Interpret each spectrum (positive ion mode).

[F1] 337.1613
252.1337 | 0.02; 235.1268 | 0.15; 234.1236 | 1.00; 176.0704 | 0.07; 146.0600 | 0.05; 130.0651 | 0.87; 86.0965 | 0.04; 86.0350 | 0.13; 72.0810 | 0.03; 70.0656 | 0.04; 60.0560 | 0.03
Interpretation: Best ion formula, uncertain: C16H26NaO6+. The call may need more than this one scan. It comes off at 1.7 min.

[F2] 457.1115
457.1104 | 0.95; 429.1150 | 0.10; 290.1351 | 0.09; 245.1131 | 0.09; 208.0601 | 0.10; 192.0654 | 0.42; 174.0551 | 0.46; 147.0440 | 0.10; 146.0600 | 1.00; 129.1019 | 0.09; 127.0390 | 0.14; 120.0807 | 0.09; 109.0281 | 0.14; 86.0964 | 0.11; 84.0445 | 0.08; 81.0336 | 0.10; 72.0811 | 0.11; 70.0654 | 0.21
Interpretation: [M+H]+ of C17H21N4O9P; a weak lead is flavin mononucleotide, Cc1cc2nc3c(O)nc(=O)nc-3n(CC(O)C(O)C(O)COP(=O)(O)O)c2cc1C or something close to it. A better scan would help confirm this. Estimated probability 0.60. It comes off at 1.7 min.
Possible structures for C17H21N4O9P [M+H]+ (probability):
  flavin mononucleotide, Cc1cc2nc3c(O)nc(=O)nc-3n(CC(O)C(O)C(O)COP(=O)(O)O)c2cc1C: 30%
  Cc1cc2nc3c(=O)[nH]c(=O)nc-3n(CC(O)C(OP(=O)(O)O)C(O)CO)c2cc1C: 6%
  Cc1ccc2c(nc3c(=O)[nH]c(=O)nc-3n2CC(O)C(O)C(O)COP(=O)(O)O)c1C: 3%
  Cc1cc2nc3c(=O)[nH]c(=O)nc-3n(CC(O)C(O)C(CO)OP(=O)(O)O)c2cc1C: 3%
  something else: 58%
Assigned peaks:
  70.0654 C4H8N+
  72.0811 C4H10N+
  81.0336 C5H5O+
  84.0445 C4H6NO+
  86.0964 C5H12N+
  109.0281 C6H5O2+
  120.0807 C8H10N+
  127.0390 C6H7O3+
  129.1019 C6H13N2O+
  146.0600 C9H8NO+
  174.0551 C10H8NO2+
  192.0654 C10H10NO3+
  208.0601 C10H10NO4+
  245.1131 C10H17N2O5+
  429.1150 C16H22N4O8P+
  457.1104 C17H22N4O9P+ (precursor)

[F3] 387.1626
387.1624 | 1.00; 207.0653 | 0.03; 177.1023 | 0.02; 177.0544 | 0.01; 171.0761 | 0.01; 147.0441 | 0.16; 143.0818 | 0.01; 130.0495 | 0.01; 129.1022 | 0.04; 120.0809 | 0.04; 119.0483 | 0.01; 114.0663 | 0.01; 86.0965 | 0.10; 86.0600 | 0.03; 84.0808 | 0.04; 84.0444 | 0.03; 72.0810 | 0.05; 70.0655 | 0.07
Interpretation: By mass alone: 171.0761 C7H11N2O3+, 130.0495 C5H8NO3+, 120.0809 C8H10N+, 86.0965 C5H12N+, 86.0600 C4H8NO+, 84.0808 C5H10N+, 84.0444 C4H6NO+, 72.0810 C4H10N+, 70.0655 C4H8N+. Possible markers: 120.0809 (phenylalanine immonium), 86.0965 (leucine or isoleucine immonium), 84.0808 (lysine or pipecolate immonium). Ranked ion formulas (unconfirmed): C14H23N6O7+, score 0.18. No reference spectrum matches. It comes off at 1.7 min.

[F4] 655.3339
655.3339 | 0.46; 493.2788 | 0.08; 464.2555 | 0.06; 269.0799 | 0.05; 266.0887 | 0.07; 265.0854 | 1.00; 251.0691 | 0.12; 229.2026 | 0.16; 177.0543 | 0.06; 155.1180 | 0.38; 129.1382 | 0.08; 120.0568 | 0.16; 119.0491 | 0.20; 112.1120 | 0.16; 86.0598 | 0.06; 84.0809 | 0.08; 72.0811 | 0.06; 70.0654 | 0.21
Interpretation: C34H47N4O9+; most likely C34H46N4O9 as [M+H]+. No structure assigned. A better scan would help confirm this. Estimated probability 0.83. It comes off at 1.7 min.
Assigned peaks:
  70.0654 C4H8N+
  72.0811 C4H10N+
  84.0809 C5H10N+
  86.0598 C4H8NO+
  112.1120 C7H14N+
  119.0491 C8H7O+
  120.0568 C8H8O+•
  129.1382 C7H17N2+
  155.1180 C8H15N2O+
  177.0543 C10H9O3+
  229.2026 C11H25N4O+
  265.0854 C17H13O3+
  269.0799 C16H13O4+
  464.2555 C27H34N3O4+
  655.3339 C34H47N4O9+ (precursor)

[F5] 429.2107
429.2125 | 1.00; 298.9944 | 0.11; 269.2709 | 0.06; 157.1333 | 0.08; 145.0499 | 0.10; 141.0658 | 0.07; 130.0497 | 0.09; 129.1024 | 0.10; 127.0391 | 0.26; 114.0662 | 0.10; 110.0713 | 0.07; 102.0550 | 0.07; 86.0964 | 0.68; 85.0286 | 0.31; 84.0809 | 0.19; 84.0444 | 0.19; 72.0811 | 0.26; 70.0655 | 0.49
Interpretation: Best ion formula, uncertain: C20H30N4NaO5+. Another ion of the same compound would help confirm this. Estimated probability 0.73. It comes off at 1.7 min.
Assigned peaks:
  70.0655 C4H8N+
  72.0811 C4H10N+
  84.0444 C4H6NO+
  84.0809 C5H10N+
  85.0286 C4H5O2+
  86.0964 C5H12N+
  102.0550 C4H8NO2+
  110.0713 C5H8N3+
  114.0662 C4H8N3O+
  127.0391 C6H7O3+
  129.1024 C6H13N2O+
  130.0497 C5H8NO3+
  141.0658 C6H9N2O2+
  157.1333 C8H17N2O+
  429.2125 C20H30N4NaO5+ (precursor)

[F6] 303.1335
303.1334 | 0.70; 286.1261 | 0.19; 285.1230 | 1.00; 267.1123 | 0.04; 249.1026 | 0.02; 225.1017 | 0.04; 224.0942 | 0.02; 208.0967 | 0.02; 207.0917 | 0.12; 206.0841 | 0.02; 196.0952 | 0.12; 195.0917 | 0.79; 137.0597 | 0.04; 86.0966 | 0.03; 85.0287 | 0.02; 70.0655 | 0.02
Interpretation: Tentatively Aspergillspin B, OCC(O)C(O)CC(O)c1nccc2c1[nH]c1ccccc12 (C16H18N2O4, [M+H]+). Likely class: Harmala alkaloids. Estimated probability 0.62. It comes off at 1.7 min.
Possible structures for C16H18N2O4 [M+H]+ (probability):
  Aspergillspin B, OCC(O)C(O)CC(O)c1nccc2c1[nH]c1ccccc12: 62%
  something else: 38%
Assigned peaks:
  137.0597 C8H9O2+
  195.0917 C13H11N2+
  207.0917 C14H11N2+
  225.1017 C14H13N2O+
  267.1123 C16H15N2O2+
  285.1230 C16H17N2O3+
  303.1334 C16H19N2O4+ (precursor)

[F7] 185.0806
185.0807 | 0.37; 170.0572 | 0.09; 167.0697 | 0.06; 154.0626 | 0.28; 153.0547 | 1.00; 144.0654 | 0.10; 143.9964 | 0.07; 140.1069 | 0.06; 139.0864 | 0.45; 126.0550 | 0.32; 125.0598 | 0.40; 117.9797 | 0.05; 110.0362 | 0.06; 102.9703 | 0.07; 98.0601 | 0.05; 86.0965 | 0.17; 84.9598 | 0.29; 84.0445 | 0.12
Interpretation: Losses from the precursor: CH4O to 153.0547, C2H4O2 to 125.0598. By mass alone: 153.0547 C8H9O3+, 144.0654 C6H10NO3+, 126.0550 C6H8NO2+, 125.0598 C7H9O2+. No formula scored well. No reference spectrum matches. It comes off at 1.7 min.

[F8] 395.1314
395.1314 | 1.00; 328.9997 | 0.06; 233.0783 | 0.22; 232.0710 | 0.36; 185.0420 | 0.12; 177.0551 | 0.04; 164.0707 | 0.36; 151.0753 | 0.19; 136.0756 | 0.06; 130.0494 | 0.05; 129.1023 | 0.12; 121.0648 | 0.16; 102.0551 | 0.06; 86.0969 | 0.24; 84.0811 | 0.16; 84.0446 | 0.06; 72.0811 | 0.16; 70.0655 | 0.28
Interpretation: Losses from the precursor: C6H10O5 to 233.0783. By mass alone: 130.0494 C5H8NO3+, 129.1023 C6H13N2O+, 102.0551 C4H8NO2+, 86.0969 C5H12N+, 84.0811 C5H10N+, 84.0446 C4H6NO+, 72.0811 C4H10N+, 70.0655 C4H8N+. Possible markers: 86.0969 (leucine or isoleucine immonium), 84.0811 (lysine or pipecolate immonium), 84.0446 (glutamate or glutamine fragment). No formula scored well. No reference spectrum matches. It comes off at 1.7 min.

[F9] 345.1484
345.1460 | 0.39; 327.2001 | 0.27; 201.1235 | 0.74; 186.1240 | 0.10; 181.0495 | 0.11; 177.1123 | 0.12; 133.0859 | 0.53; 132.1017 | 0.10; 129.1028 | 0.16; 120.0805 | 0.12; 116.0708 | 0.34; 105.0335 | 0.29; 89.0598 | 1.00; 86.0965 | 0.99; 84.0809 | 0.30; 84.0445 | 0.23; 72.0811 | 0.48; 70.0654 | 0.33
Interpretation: By mass alone: 129.1028 C6H13N2O+, 120.0805 C8H10N+, 116.0708 C5H10NO2+, 89.0598 C4H9O2+, 86.0965 C5H12N+, 84.0809 C5H10N+, 84.0445 C4H6NO+, 72.0811 C4H10N+, 70.0654 C4H8N+. Possible markers: 89.0598 (polyethylene glycol unit), 86.0965 (leucine or isoleucine immonium), 84.0809 (lysine or pipecolate immonium). Ranked ion formulas (unconfirmed): C15H25N2O5S+, score 0.12. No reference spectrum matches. It comes off at 1.7 min.

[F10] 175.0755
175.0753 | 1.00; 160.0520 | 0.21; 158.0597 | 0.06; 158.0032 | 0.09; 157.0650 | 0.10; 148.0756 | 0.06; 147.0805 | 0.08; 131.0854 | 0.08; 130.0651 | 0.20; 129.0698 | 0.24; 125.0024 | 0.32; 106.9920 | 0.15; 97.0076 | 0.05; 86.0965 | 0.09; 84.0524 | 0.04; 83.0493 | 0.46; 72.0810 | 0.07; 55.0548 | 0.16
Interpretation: Losses from the precursor: H2O to 157.0650, CO to 147.0805, CO2 to 131.0854, CH2O2 to 129.0698. By mass alone: 131.0854 C10H11+, 130.0651 C9H8N+, 129.0698 C10H9+, 86.0965 C5H12N+, 83.0493 C5H7O+, 72.0810 C4H10N+, 55.0548 C4H7+. Possible markers: 130.0651 (indole methylene), 86.0965 (leucine or isoleucine immonium). No formula scored well. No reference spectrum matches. It comes off at 1.8 min.

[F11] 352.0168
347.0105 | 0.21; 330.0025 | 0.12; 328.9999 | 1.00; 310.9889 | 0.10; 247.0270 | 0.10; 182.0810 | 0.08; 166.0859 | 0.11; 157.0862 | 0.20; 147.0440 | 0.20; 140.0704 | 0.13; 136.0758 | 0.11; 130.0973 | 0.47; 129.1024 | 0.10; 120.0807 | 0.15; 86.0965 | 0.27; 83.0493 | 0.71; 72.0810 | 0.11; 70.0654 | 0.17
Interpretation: By mass alone: 136.0758 C8H10NO+, 130.0973 C5H12N3O+, 129.1024 C6H13N2O+, 120.0807 C8H10N+, 86.0965 C5H12N+, 83.0493 C5H7O+, 72.0810 C4H10N+, 70.0654 C4H8N+. Possible markers: 120.0807 (phenylalanine immonium), 86.0965 (leucine or isoleucine immonium), 70.0654 (proline immonium). No formula scored well. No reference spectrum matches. It comes off at 1.8 min.

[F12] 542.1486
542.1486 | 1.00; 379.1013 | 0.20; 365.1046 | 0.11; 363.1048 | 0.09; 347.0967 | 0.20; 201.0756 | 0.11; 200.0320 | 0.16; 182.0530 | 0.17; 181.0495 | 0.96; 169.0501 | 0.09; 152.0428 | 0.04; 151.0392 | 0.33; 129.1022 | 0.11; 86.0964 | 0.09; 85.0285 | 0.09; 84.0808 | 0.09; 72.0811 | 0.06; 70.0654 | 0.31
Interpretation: Best ion formula, uncertain: C21H29NNaO14+. Another ion of the same compound would help confirm this. Estimated probability 0.58. It comes off at 1.8 min.
Assigned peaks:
  70.0654 C4H8N+
  72.0811 C4H10N+
  84.0808 C5H10N+
  85.0285 C4H5O2+
  86.0964 C5H12N+
  151.0392 C8H7O3+
  169.0501 C8H9O4+
  181.0495 C9H9O4+
  200.0320 C9H7NNaO3+
  201.0756 C9H13O5+
  363.1048 C16H20NaO8+
  365.1046 C12H22NaO11+
  542.1486 C21H29NNaO14+ (precursor)

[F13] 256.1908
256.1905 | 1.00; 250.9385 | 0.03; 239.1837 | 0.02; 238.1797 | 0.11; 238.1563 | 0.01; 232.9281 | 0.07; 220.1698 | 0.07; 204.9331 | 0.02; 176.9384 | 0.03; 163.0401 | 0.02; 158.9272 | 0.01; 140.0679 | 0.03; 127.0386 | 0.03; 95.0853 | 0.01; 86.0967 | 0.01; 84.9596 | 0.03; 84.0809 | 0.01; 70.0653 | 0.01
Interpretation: C14H26NO3+; most likely C14H25NO3 as [M+H]+. No structure assigned. It comes off at 1.8 min.

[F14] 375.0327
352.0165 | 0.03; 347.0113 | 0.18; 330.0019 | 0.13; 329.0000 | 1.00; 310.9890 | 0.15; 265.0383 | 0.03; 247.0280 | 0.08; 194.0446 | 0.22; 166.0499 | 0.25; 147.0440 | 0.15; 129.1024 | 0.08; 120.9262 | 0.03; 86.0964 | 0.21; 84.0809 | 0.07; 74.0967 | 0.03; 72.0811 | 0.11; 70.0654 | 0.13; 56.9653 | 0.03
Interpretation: By mass alone: 129.1024 C6H13N2O+, 86.0964 C5H12N+, 84.0809 C5H10N+, 72.0811 C4H10N+, 70.0654 C4H8N+. Possible markers: 86.0964 (leucine or isoleucine immonium). No formula scored well. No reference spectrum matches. It comes off at 1.8 min.

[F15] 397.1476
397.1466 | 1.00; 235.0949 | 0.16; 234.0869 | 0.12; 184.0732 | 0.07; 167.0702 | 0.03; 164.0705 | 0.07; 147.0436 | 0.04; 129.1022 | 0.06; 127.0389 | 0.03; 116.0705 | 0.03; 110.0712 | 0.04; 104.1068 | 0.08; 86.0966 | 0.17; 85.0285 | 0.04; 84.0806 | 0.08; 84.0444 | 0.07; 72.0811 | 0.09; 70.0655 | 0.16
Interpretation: Losses from the precursor: C6H10O5 to 235.0949. By mass alone: 129.1022 C6H13N2O+, 116.0705 C5H10NO2+, 110.0712 C5H8N3+, 104.1068 C5H14NO+, 86.0966 C5H12N+, 85.0285 C4H5O2+, 84.0806 C5H10N+, 84.0444 C4H6NO+, 72.0811 C4H10N+, 70.0655 C4H8N+. Possible markers: 110.0712 (histidine immonium), 104.1068 (choline), 84.0806 (lysine or pipecolate immonium). No formula scored well. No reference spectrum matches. It comes off at 1.8 min.

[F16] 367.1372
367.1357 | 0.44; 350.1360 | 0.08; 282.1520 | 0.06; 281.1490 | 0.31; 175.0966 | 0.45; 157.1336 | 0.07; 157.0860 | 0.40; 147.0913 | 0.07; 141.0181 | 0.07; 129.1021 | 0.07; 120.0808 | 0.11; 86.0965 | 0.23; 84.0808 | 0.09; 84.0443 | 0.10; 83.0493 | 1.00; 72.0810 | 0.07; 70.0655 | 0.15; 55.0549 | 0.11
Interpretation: By mass alone: 157.1336 C8H17N2O+, 157.0860 C8H13O3+, 147.0913 C9H11N2+, 120.0808 C8H10N+, 86.0965 C5H12N+, 84.0808 C5H10N+, 84.0443 C4H6NO+, 83.0493 C5H7O+, 72.0810 C4H10N+, 70.0655 C4H8N+, 55.0549 C4H7+. Possible markers: 86.0965 (leucine or isoleucine immonium). No formula scored well. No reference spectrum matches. It comes off at 1.8 min.

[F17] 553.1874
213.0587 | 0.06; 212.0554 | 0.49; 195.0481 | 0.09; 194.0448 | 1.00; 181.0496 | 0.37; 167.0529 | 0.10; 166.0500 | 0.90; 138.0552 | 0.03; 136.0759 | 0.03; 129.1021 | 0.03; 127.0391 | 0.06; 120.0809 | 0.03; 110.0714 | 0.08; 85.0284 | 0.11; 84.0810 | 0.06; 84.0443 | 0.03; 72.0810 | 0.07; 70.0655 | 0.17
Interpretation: Best ion formula, uncertain: C21H33N2O15+. Another ion of the same compound would help confirm this. Estimated probability 0.80. It comes off at 1.8 min.
Assigned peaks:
  70.0655 C4H8N+
  72.0810 C4H10N+
  84.0810 C5H10N+
  85.0284 C4H5O2+
  127.0391 C6H7O3+
  166.0500 C8H8NO3+
  181.0496 C9H9O4+
  194.0448 C9H8NO4+
  212.0554 C9H10NO5+

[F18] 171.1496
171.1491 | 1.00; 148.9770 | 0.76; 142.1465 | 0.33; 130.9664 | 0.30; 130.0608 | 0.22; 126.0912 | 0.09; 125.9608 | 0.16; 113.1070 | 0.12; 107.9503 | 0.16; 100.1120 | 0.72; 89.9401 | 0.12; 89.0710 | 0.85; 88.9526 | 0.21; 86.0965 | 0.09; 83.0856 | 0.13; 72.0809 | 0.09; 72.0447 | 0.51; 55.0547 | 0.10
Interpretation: C9H19N2O+; most likely C9H18N2O as [M+H]+. No structure assigned. Estimated probability 0.88. It comes off at 1.8 min.
Possible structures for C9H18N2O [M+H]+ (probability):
  3-Cyclohexyl-1,1-dimethylurea, CN(C)C(=O)NC1CCCCC1: 32%
  1-Cyclohexyl-3-ethylurea, CCNC(=O)NC1CCCCC1: 4%
  something else: 64%
Assigned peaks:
  55.0547 C4H7+
  72.0447 C3H6NO+
  72.0809 C4H10N+
  83.0856 C6H11+
  86.0965 C5H12N+
  89.0710 C3H9N2O+
  100.1120 C6H14N+
  113.1070 C6H13N2+
  126.0912 C7H12NO+
  171.1491 C9H19N2O+ (precursor)

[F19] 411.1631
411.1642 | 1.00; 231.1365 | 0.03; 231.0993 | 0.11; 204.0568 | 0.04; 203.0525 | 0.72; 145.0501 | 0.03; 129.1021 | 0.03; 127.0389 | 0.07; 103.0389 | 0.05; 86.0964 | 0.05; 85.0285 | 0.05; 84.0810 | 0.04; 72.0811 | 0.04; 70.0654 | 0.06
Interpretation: C18H28NaO9+; most likely C18H28O9 as [M+Na]+. No structure assigned. Estimated probability 0.85. It comes off at 1.8 min.
Possible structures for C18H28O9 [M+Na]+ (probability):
  CC=CC(CC1C(=O)CCC1CC(=O)O)OC1OC(CO)C(O)C(O)C1O: 7%
  beta-Glucopyranosyl-11-hydroxyjasmonic acid, CC(C=CCC1C(=O)CCC1CC(=O)O)OC1OC(CO)C(O)C(O)C1O: 3%
  something else: 90%
Assigned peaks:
  85.0285 C4H5O2+
  103.0389 C4H7O3+
  127.0389 C6H7O3+
  203.0525 C6H12NaO6+
  231.0993 C12H16NaO3+
  411.1642 C18H28NaO9+ (precursor)

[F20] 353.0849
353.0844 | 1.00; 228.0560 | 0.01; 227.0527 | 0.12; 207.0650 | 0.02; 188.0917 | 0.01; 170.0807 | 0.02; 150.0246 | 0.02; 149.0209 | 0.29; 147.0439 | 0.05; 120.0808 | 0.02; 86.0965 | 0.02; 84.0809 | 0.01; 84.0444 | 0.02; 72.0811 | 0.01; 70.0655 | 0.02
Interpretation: C14H18NaO9+; most likely C14H18O9 as [M+Na]+. No structure assigned. Estimated probability 0.79. It comes off at 1.8 min.
Possible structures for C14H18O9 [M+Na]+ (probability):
  CC(=O)OCC1OC(Oc2c(C)occc2=O)C(O)C(O)C1O: 47%
  something else: 53%
Assigned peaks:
  147.0439 C9H7O2+
  149.0209 C6H6NaO3+
  207.0650 C11H11O4+
  227.0527 C8H12NaO6+
  353.0844 C14H18NaO9+ (precursor)

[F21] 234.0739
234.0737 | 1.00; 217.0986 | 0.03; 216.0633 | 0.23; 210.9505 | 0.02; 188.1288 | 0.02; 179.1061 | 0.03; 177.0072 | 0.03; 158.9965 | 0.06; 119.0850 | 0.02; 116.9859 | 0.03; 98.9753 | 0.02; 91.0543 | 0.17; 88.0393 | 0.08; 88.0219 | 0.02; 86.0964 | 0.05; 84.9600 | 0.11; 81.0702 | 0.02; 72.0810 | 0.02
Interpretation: Losses from the precursor: H2O to 216.0633. By mass alone: 119.0850 C9H11+, 91.0543 C7H7+, 88.0393 C3H6NO2+, 81.0702 C6H9+, 72.0810 C4H10N+. Possible markers: 91.0543 (benzyl or tropylium). No formula scored well. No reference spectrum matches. It comes off at 1.8 min.

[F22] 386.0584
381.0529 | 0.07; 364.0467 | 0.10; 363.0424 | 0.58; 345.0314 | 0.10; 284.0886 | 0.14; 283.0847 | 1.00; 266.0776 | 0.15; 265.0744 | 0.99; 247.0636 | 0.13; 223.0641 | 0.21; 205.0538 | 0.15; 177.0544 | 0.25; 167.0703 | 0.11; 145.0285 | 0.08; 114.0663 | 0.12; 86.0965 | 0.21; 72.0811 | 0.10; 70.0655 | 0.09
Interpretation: By mass alone: 86.0965 C5H12N+, 72.0811 C4H10N+, 70.0655 C4H8N+. Possible markers: 86.0965 (leucine or isoleucine immonium). No formula scored well. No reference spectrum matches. It comes off at 1.8 min.

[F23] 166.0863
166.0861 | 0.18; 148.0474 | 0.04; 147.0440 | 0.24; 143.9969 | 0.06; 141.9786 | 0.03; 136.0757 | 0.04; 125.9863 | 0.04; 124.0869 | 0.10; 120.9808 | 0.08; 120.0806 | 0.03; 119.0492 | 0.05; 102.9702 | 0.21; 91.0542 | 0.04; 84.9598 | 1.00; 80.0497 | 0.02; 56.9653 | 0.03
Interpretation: The ion is C9H12NO2+. Possibly formed in the source. Much of the strong signal is not assigned to this ion. It comes off at 1.8 min.

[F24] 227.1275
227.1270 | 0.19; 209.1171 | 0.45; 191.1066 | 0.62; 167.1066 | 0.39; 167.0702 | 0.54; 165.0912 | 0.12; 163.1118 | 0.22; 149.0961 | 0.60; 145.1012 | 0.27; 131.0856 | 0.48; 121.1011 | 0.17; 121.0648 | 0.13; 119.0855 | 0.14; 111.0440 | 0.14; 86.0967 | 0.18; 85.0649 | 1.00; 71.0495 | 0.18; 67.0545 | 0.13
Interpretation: Losses from the precursor: H2O to 209.1171, 2 H2O to 191.1066, C2H4O2 to 167.1066, CH2O2 + H2O to 163.1118. By mass alone: 163.1118 C11H15O+, 149.0961 C10H13O+, 121.1011 C9H13+, 121.0648 C8H9O+, 119.0855 C9H11+, 86.0967 C5H12N+, 85.0649 C5H9O+, 71.0495 C4H7O+, 67.0545 C5H7+. Possible markers: 86.0967 (leucine or isoleucine immonium). No formula scored well. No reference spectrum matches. It comes off at 1.8 min.

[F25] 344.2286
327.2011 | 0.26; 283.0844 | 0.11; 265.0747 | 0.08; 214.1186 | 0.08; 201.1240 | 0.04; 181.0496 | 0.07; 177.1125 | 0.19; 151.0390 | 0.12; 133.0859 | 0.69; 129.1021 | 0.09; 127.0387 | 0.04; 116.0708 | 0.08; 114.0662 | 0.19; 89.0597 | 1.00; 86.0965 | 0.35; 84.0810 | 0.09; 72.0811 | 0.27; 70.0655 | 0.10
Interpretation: Best ion formula, uncertain: C14H34NO8+. Estimated probability 0.57. It comes off at 1.9 min.
Assigned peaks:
  89.0597 C4H9O2+
  127.0387 C6H7O3+
  133.0859 C6H13O3+
  151.0390 C8H7O3+
  177.1125 C8H17O4+
  327.2011 C14H31O8+

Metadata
Organism or sample type: Mus musculus
Instrument: Q Exactive
Study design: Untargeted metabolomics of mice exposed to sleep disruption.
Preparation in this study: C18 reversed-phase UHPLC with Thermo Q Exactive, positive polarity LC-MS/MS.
Strain: C57BL/6N
Method: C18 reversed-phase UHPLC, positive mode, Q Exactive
Treatment: sleep disruption (group not specified)
Project: ONR MouseStudy
